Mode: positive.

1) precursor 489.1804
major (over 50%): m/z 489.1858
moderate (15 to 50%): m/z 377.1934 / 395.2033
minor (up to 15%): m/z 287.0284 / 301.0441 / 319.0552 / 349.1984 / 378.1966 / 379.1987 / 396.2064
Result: Ranked ion formulas (unconfirmed): C24H27F2N4O3S+ 0.19. Retention time: 5.0 min.

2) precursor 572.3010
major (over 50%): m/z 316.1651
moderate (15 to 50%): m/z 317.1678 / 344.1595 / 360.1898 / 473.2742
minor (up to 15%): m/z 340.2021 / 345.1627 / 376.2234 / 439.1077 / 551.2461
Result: Ranked ion formulas (unconfirmed): C31H46N3O3S2+ 0.26. Retention time: 3.5 min.

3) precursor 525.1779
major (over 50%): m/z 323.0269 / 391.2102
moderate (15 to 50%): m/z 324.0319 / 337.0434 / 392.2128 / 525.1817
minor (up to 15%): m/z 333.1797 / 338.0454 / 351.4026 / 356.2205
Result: No annotation. Retention time: 5.5 min.

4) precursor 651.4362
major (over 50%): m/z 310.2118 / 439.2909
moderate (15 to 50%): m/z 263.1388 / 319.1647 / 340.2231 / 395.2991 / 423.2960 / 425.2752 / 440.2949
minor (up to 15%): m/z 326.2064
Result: Ranked ion formulas (unconfirmed): C34H59N4O8+ 0.12. Retention time: 3.4 min.

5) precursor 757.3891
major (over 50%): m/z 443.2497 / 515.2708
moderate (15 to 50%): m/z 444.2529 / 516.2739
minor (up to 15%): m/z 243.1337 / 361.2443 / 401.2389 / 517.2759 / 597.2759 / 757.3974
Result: Ranked ion formulas (unconfirmed): C47H53N2O7+ 0.14. Retention time: 2.9 min.

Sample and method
Sample origin: Streptomyces sp. S29 and Aspergillus niger
Mass spectrometer: Bruker maXis II
Preparation in this study: Sec-butanol extracts of ISP2 cultures, desferrioxamine-rich fractions, LC-MS on a Bruker maXis II.
Treatment: co-culture with Aspergillus niger
Medium: ISP2
Title: Lupine rhizosphere culture collection - Streptomyces sp. S29 coculture dataset
Tags: Streptomyces, Actinobacteria, Coculture, siderophores
Accession: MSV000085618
